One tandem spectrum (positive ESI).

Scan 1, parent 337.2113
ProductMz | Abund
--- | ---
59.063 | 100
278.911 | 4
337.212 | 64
Tentative composition C18H29N2O4+. Much of the strong signal is not assigned to this ion. Retention 11.1 min.

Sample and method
This injection: method: positive mode QTOF; run type: pooled QC
Data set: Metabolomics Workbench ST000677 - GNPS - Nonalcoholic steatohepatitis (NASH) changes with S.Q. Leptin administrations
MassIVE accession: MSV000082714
